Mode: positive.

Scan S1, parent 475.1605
strong (>30%): 151.0395 [C8H7O3+] 251.0922 [C13H15O5+] 279.0872 [C14H15O6+]
medium (5-30%): 107.0497 [C7H7O+] 127.0394 [C6H7O3+] 135.0444 [C8H7O2+] 152.0432 153.0551 [C8H9O3+] 167.0708 [C9H11O3+] 175.0758 [C11H11O2+] 178.0629 [C10H10O3+•] 189.0550 [C11H9O3+] 193.0862 [C11H13O3+] 195.0656 [C10H11O4+] 196.0725 221.0808 233.0814 [C13H13O4+] 236.0686 247.0607 [C13H11O5+] 252.0954 280.0909 475.1601 [precursor]
Best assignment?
Best ion formula, uncertain: C24H27O10+. Elutes at 12.8 min.

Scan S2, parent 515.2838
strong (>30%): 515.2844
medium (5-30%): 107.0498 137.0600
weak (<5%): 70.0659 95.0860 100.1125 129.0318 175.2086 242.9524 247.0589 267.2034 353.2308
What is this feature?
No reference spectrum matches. No confident formula. Precursor loses C6H10O5 to 353.2308. Fragments with one fitting formula: 107.0498 C7H7O+, 100.1125 C6H14N+, 95.0860 C7H11+, 70.0659 C4H8N+. Elutes at 12.8 min.

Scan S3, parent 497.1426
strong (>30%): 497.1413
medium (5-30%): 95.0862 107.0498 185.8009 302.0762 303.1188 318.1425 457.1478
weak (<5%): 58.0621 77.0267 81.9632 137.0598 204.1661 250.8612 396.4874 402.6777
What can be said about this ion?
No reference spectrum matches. No confident formula. Fragments with one fitting formula: 107.0498 C7H7O+, 95.0862 C7H11+. Elutes at 12.8 min.

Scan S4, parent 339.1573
strong (>30%): 177.0552 [C10H9O3+] 339.1592 [precursor]
medium (5-30%): 74.0609 81.0706 [C6H9+] 91.0548 [C7H7+] 93.0708 [C7H9+] 105.0708 [C8H9+] 107.0497 [C7H7O+] 109.1012 [C8H13+] 119.0862 [C9H11+] 120.0659 137.0598 [C8H9O2+] 145.0288 [C9H5O2+] 209.1655 219.0813 [C16H11O+] 264.0802 279.1012 [C16H16NaO3+ (C3H8O lost)] 307.0969 311.1289 321.1711 322.2025 322.2477
What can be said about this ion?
Best ion formula, uncertain: C19H24NaO4+. Elutes at 12.8 min.
Candidates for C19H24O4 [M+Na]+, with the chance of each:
- 20% 3,4-dihydroxy-9,10-secoandrosta-1,3,5(10)-triene-9,17-dione, Cc1ccc(O)c(O)c1CCC1C(=O)CCC2(C)C(=O)CCC12
- 80% not listed

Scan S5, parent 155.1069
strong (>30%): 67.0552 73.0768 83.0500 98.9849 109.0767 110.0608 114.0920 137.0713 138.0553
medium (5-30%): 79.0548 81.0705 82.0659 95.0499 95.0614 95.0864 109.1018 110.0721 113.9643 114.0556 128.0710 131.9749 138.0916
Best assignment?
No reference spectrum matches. No confident formula. Precursor loses CH2O2 to 109.1018, C2H4O2 to 95.0864. Fragments with one fitting formula: 114.0920 C6H12NO+, 110.0721 C5H8N3+, 110.0608 C6H8NO+, 109.1018 C8H13+, 109.0767 C6H9N2+, 95.0864 C7H11+, 95.0614 C5H7N2+, 95.0499 C6H7O+, 83.0500 C5H7O+, 82.0659 C5H8N+, 81.0705 C6H9+, 79.0548 C6H7+. Possible markers: 110.0721 (histidine immonium). Elutes at 12.8 min.

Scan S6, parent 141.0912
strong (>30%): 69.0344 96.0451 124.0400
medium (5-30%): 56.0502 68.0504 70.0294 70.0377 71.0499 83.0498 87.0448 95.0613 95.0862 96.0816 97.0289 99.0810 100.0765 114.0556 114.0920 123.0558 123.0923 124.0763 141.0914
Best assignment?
Ion formula C8H13O2+; adduct and structure open. Much of the strong signal is not assigned to this ion. Elutes at 12.8 min.

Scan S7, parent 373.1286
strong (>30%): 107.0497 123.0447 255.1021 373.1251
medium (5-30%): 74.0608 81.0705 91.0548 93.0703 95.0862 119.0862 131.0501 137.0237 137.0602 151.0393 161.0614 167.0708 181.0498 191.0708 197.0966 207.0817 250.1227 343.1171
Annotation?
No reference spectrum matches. No confident formula. Fragments with one fitting formula: 151.0393 C8H7O3+, 137.0237 C7H5O3+, 123.0447 C7H7O2+, 119.0862 C9H11+, 107.0497 C7H7O+, 95.0862 C7H11+, 93.0703 C7H9+, 91.0548 C7H7+, 81.0705 C6H9+, 74.0608 C3H8NO+. Elutes at 12.8 min.

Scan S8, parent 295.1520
strong (>30%): 295.1538 [precursor]
medium (5-30%): 67.0551 [C5H7+] 69.0708 [C5H9+] 79.0550 [C6H7+] 81.0707 [C6H9+] 88.0766 93.0708 [C7H9+] 95.0864 [C7H11+] 107.0862 [C8H11+] 109.1020 [C8H13+] 121.1019 [C9H13+] 177.0556 184.0195 251.1624 [C13H24NaO3+ (CO2 lost)] 277.2178
weak (<5%): 97.1019 [C7H13+] 123.0813 [C8H11O+] 125.0968 [C8H13O+] 133.1018 [C10H13+] 240.0836 277.1441 278.1184
Best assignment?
Best ion formula, uncertain: C14H24NaO5+. Elutes at 12.8 min.

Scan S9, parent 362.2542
strong (>30%): 60.0452 [C2H6NO+] 81.0706 [C6H9+] 93.0705 [C7H9+] 95.0863 [C7H11+] 99.0811 [C6H11O+] 105.0707 [C8H9+] 106.0505 [C3H8NO3+] 107.0494 [C7H7O+] 119.0864 [C9H11+] 121.1015 [C9H13+] 123.0809 [C8H11O+] 145.1014 [C11H13+] 167.0707 [C9H11O3+] 291.1972 [C18H27O3+ (H9NO3 lost)] 309.2061 326.2331
medium (5-30%): 67.0552 [C5H7+] 69.0706 [C5H9+] 74.0608 [C3H8NO+] 109.0651 [C7H9O+] 109.1017 [C8H13+] 163.0752
What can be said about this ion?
Best ion formula, uncertain: C18H36NO6+. Elutes at 12.8 min.
Candidates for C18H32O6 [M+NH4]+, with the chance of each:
- 14% delta14-9-PhytoF, CCC(O)C=CC(O)C1CC(O)C(CCCCCCCC(=O)O)O1
- 6% FA 18:2+4O, CCC(O)C1CC(O)C(C=CC(O)CCCCCCCC(=O)O)O1
- 80% not listed

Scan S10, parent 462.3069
strong (>30%): 219.1750 [C15H23O+] 237.1858 [C15H25O2+] 462.3076 [precursor]
medium (5-30%): 81.0705 [C6H9+] 95.0863 [C7H11+] 97.0656 [C6H9O+] 105.0704 [C8H9+] 106.0503 119.0861 [C9H11+] 121.1017 [C9H13+] 125.0965 [C8H13O+] 127.1123 [C8H15O+] 135.1174 [C10H15+] 143.1069 [C8H15O2+] 145.1013 [C11H13+] 161.1324 [C12H17+] 179.1431 [C12H19O+] 201.1644 [C15H21+] 220.1782 238.1892 259.0972 399.2472
Annotation?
Best ion formula, uncertain: C23H44NO8+. The call may need more than this one scan. Elutes at 12.8 min.

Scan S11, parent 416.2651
strong (>30%): 60.0454 [C2H6NO+] 106.0506 [C3H8NO3+] 181.0502 [C9H9O4+] 380.2444 [C21H34NO5+ (2 H2O lost)]
medium (5-30%): 57.0345 [C3H5O+] 67.0551 [C5H7+] 79.0549 [C6H7+] 81.0706 [C6H9+] 88.0402 [C3H6NO2+] 93.0707 [C7H9+] 95.0865 [C7H11+] 105.0706 [C8H9+] 107.0862 [C8H11+] 119.0859 [C9H11+] 167.0707 [C9H11O3+] 275.2012 [C18H27O2+] 276.2041 293.2122 [C18H29O3+] 362.2318 381.2477 398.2549 [C21H36NO6+ (H2O lost)] 399.2585
What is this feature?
C21H38NO7+; most likely C21H37NO7 as [M+H]+. No structure assigned. Elutes at 12.8 min.

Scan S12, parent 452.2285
strong (>30%): 245.1180 [C15H17O3+]
medium (5-30%): 85.0291 [C4H5O2+] 95.0863 [C7H11+] 121.0656 [C8H9O+] 137.0603 [C8H9O2+] 151.0757 [C9H11O2+] 151.1482 [C11H19+] 169.1594 [C11H21O+] 187.1698 [C11H23O2+] 210.0768 [C10H12NO4+] 246.1213 434.2522
weak (<5%): 69.0707 [C5H9+] 93.0705 107.0501 [C7H7O+] 109.1018 [C8H13+] 127.0396 [C6H7O3+] 133.1020 149.0605 245.0941 273.1128 [C16H17O4+] 390.2616
What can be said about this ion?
C23H34NO8+; most likely C23H30O8 as [M+NH4]+. No structure assigned. Elutes at 12.9 min.

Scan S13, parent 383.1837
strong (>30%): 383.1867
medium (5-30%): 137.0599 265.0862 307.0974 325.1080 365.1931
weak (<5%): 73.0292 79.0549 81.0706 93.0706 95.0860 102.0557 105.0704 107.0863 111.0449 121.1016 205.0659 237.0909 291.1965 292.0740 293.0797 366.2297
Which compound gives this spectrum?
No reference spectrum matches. No confident formula. Fragments with one fitting formula: 121.1016 C9H13+, 111.0449 C6H7O2+, 107.0863 C8H11+, 105.0704 C8H9+, 102.0557 C4H8NO2+, 95.0860 C7H11+, 93.0706 C7H9+, 81.0706 C6H9+, 79.0549 C6H7+, 73.0292 C3H5O2+. Elutes at 12.9 min.

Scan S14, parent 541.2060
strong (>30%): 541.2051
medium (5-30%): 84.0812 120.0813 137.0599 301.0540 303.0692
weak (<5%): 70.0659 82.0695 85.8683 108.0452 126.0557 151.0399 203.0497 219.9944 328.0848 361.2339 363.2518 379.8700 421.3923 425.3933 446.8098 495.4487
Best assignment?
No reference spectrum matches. No confident formula. Fragments with one fitting formula: 126.0557 C6H8NO2+, 120.0813 C8H10N+, 108.0452 C6H6NO+, 84.0812 C5H10N+, 70.0659 C4H8N+. Possible markers: 120.0813 (phenylalanine immonium), 84.0812 (lysine or pipecolate immonium), 70.0659 (proline immonium). Elutes at 12.9 min.

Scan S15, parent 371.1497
strong (>30%): 107.0497 [C7H7O+] 121.0655 [C8H9O+] 137.0603 [C8H9O2+] 161.0603 [C10H9O2+] 167.0709 [C9H11O3+] 217.0866 [C13H13O3+] 257.1176 281.1188 [C18H17O3+ (C3H6O3 lost)] 311.1283 335.1291 [C21H19O4+ (2 H2O lost)] 341.1393 [C20H21O5+ (CH2O lost)] 353.1390 354.1436
medium (5-30%): 123.0444 [C7H7O2+] 174.0680 [C11H10O2+•] 175.0755 [C11H11O2+] 187.0760 [C12H11O2+] 203.0706 [C12H11O3+] 279.1013 282.1208 293.1180 [C19H17O3+ (C2H6O3 lost)] 309.1126
What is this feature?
C21H23O6+; most likely C21H22O6 as [M+H]+. No structure assigned. Elutes at 12.9 min.

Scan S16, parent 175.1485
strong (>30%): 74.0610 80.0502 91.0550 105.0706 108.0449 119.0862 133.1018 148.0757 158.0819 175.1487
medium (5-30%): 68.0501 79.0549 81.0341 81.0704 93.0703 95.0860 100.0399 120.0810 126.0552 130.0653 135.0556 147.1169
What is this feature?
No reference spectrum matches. No confident formula. Precursor loses C2H4 to 147.1169, C3H6 to 133.1018, C4H8 to 119.0862. Fragments with one fitting formula: 133.1018 C10H13+, 119.0862 C9H11+, 105.0706 C8H9+, 95.0860 C7H11+, 93.0703 C7H9+, 91.0550 C7H7+, 81.0704 C6H9+, 79.0549 C6H7+. Possible markers: 91.0550 (benzyl or tropylium). Elutes at 12.9 min.

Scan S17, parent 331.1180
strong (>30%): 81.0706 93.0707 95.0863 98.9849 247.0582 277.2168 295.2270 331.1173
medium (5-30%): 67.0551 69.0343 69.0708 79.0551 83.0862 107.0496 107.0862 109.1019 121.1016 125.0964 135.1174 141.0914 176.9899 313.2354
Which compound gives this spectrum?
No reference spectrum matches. No confident formula. Fragments with one fitting formula: 141.0914 C8H13O2+, 135.1174 C10H15+, 125.0964 C8H13O+, 121.1016 C9H13+, 109.1019 C8H13+, 107.0862 C8H11+, 107.0496 C7H7O+, 95.0863 C7H11+, 93.0707 C7H9+, 83.0862 C6H11+, 81.0706 C6H9+, 79.0551 C6H7+, 69.0708 C5H9+, 69.0343 C4H5O+, 67.0551 C5H7+. Elutes at 12.9 min.

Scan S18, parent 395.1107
strong (>30%): 395.1114 [precursor]
weak (<5%): 55.9339 56.0503 67.9940 69.0707 [C5H9+] 74.0609 81.0706 [C6H9+] 99.0809 [C6H11O+] 102.0553 107.0495 [C7H7O+] 107.0858 [C8H11+] 108.0529 120.0663 137.0603 [C8H9O2+] 160.8125 203.0537 [C6H12NaO6+] 270.9913 271.0978 [C16H15O4+] 378.2650
Identity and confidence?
Best ion formula, uncertain: C20H20NaO7+. Elutes at 12.9 min.

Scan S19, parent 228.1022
strong (>30%): 182.0972 [C13H12N+ (CH2O2 lost)] 228.1031 [precursor]
medium (5-30%): 67.0551 [C5H7+] 81.0706 [C6H9+] 83.0862 85.0292 [C4H5O2+] 91.0550 [C7H7+] 93.0706 [C7H9+] 95.0863 96.0450 [C5H6NO+] 105.0706 [C8H9+] 109.1017 119.0859 [C9H11+] 123.1173 137.0967 147.1174 151.0871 155.1070 165.0704 [C13H9+ (CH5NO2 lost)] 165.1277 180.0808 [C13H10N+ (CH4O2 lost)] 183.1008
Which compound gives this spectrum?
C14H14NO2+; most likely C14H13NO2 as [M+H]+. No structure assigned. Elutes at 12.9 min.

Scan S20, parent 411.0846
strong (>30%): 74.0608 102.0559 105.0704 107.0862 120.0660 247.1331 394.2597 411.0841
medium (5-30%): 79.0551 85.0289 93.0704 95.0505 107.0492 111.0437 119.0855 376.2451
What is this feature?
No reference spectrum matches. No confident formula. Fragments with one fitting formula: 120.0660 C4H10NO3+, 107.0862 C8H11+, 107.0492 C7H7O+, 105.0704 C8H9+, 102.0559 C4H8NO2+, 93.0704 C7H9+, 85.0289 C4H5O2+, 79.0551 C6H7+, 74.0608 C3H8NO+. Elutes at 12.9 min.

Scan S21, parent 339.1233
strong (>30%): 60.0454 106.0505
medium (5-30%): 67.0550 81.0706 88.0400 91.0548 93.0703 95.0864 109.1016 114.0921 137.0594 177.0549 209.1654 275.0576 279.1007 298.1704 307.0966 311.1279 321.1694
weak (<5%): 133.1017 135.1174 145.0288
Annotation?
Ion formula C20H19O5+; adduct and structure open. A better scan would help confirm this. Elutes at 12.9 min.

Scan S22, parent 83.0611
strong (>30%): 83.0612 [precursor]
medium (5-30%): 55.0552 56.0505 [C3H6N+ (HCN lost)]
weak (<5%): 53.0032
Annotation?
C4H7N2+; most likely C4H6N2 as [M+H]+. No structure assigned. Elutes at 12.9 min.
Candidates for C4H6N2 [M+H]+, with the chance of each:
- 12% Fomepizole, Cc1cn[nH]c1
- 6% 4-methylimidazole, Cc1cnc[nH]1
- 5% 1-Methylimidazole, Cn1ccnc1
- 4% 2-Methylimidazole, Cc1ncc[nH]1
- 73% not listed

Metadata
Source: Cyrtopodium glutiniferum
Acquired on: Q Exactive Plus
Preparation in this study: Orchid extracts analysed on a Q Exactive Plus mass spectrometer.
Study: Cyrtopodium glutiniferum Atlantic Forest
